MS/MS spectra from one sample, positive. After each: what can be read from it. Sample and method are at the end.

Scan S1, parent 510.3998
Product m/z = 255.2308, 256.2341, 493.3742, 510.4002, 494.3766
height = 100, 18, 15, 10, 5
Tentatively CCCCCCCCCCCCCC(=O)OCCOCCOCCOCCOCCOCCO or a related isomer (C26H52O8, [M+NH4]+). Likely class: Fatty Acyls. Retention time: 415 s.
Peak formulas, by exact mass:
  255.2308 C16H31O2+
  493.3742 C26H53O8+ loss of NH3
  510.4002 C26H56NO8+ (precursor)
Possible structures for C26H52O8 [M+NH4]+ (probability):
  CCCCCCCCCCCCCC(=O)OCCOCCOCCOCCOCCOCCO 60%
  none of these 40%

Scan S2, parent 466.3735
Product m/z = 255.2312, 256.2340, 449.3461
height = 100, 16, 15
Tentatively CCCCCCCCCCCCCC(=O)OCCOCCOCCOCCOCCO or a related isomer (C24H48O7, [M+NH4]+). Likely class: Fatty Acyls. Retention time: 415 s.
Peak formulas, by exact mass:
  255.2312 C16H31O2+
  449.3461 C24H49O7+ loss of NH3
Possible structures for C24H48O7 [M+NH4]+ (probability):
  CCCCCCCCCCCCCC(=O)OCCOCCOCCOCCOCCO 67%
  none of these 33%

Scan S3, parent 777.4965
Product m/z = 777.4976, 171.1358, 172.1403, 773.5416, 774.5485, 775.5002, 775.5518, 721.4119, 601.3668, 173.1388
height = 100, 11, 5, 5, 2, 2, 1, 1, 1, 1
Ion formula C38H74NaO14+; adduct and structure open. This ion alone may not settle the call. Retention time: 418 s.

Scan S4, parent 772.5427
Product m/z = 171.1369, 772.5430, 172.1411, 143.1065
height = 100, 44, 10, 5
Likely CCCCCCCC(=O)OCCOCCOCCOCCOCCOCCOCCOCCOCCOCCOCCOC(=O)CCCCCCC (C38H74O14, [M+NH4]+). Likely class: Glycerolipids. Retention time: 420 s.
Peak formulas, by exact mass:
  143.1065 C8H15O2+ (*OC(=O)CCCCCCC)
  171.1369 C10H19O2+ (*CCOC(=O)CCCCCCC)
  772.5430 C38H78NO14+ (precursor)
Possible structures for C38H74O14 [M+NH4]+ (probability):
  CCCCCCCC(=O)OCCOCCOCCOCCOCCOCCOCCOCCOCCOCCOCCOC(=O)CCCCCCC 72%
  CCCCCCCC(=O)OCCOCCOCCOCCOCCOCCOCCOCCOCCOCCOCCOC(=O)C(CC)CCCC 6%
  CCCCC(CC)C(=O)OCCOCCOCCOCCOCCOCCOCCOCCOCCOCCOCCOC(=O)C(CC)CCCC 4%
  none of these 18%

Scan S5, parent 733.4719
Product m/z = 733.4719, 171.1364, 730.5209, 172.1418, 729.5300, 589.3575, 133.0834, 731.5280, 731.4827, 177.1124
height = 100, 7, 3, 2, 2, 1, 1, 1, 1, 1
Ion formula C36H70NaO13+; adduct and structure open. This ion alone may not settle the call. Retention time: 420 s.

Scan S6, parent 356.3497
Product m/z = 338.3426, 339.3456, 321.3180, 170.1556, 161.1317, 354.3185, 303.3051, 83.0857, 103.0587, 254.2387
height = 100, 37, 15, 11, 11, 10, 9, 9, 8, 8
Ion formula C22H46NO2+; adduct and structure open. This scan alone may not settle the call. Retention time: 426 s.
Peak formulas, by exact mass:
  83.0857 C6H11+
  161.1317 C12H17+
  303.3051 C22H39+ loss of 2 H2O + NH3
  338.3426 C22H44NO+ loss of H2O

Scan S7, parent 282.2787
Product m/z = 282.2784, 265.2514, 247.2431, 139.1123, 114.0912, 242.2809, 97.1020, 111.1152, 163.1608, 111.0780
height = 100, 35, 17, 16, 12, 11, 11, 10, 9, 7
Ion formula C18H36NO+; adduct and structure open. Retention time: 430 s.

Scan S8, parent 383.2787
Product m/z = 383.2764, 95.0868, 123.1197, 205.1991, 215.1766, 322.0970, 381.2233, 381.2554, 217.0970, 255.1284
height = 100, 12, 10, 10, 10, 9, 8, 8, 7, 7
Ion formula probably C22H39O5+. This scan alone may not settle the call. Retention time: 432 s.

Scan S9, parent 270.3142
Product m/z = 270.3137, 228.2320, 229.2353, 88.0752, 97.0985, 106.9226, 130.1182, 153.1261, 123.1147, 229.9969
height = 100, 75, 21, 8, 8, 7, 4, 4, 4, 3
Ion formula probably C18H40N+. Retention time: 436 s.

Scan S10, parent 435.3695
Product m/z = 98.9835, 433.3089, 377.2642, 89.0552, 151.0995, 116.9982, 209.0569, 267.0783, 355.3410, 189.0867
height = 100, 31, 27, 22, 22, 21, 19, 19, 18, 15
Ion formula C24H51O6+; adduct and structure open. This scan alone may not settle the call. Much of the strong signal is not assigned to this ion. Retention time: 437 s.

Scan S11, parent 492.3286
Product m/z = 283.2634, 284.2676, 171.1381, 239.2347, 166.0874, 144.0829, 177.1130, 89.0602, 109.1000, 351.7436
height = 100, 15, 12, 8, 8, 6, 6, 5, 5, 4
Ion formula probably C28H46NO6+. This scan alone may not settle the call. Retention time: 438 s.
Peak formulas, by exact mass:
  109.1000 C8H13+
  171.1381 C10H19O2+
  283.2634 C18H35O2+

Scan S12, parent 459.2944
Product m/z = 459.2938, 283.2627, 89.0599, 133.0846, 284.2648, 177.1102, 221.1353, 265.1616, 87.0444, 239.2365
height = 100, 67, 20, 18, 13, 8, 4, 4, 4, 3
Ion formula probably C24H43O8+. This scan alone may not settle the call. Retention time: 441 s.
Peak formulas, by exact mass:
  87.0444 C4H7O2+
  89.0599 C4H9O2+
  239.2365 C16H31O+
  283.2627 C18H35O2+

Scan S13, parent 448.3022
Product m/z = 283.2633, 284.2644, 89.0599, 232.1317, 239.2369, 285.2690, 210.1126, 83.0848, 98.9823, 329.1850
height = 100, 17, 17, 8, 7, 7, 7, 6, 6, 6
Low-mass fragments fit 89.0599 C4H9O2+, 83.0848 C6H11+. No confident formula. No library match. Retention time: 441 s.

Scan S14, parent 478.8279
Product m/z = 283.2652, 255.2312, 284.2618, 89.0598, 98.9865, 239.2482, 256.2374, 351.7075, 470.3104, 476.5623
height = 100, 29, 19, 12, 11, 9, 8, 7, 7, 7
Low-mass fragments fit 89.0598 C4H9O2+. No confident formula. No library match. Retention time: 441 s.

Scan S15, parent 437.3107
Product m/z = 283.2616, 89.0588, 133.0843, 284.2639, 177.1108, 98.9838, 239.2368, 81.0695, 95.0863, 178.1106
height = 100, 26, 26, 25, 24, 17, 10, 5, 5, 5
Ion formula probably C22H45O8+. This scan alone may not settle the call. Retention time: 442 s.
Peak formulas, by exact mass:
  81.0695 C6H9+
  89.0588 C4H9O2+
  95.0863 C7H11+
  239.2368 C16H31O+
  283.2616 C18H35O2+

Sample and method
Species: Homo sapiens
Mass spectrometer: maXis impact HD
Sample: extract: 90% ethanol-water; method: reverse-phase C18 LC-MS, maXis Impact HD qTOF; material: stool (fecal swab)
Dataset: American Gut Phase 1 - Metabolomics
Keywords: human, stool, fecal, metabolome
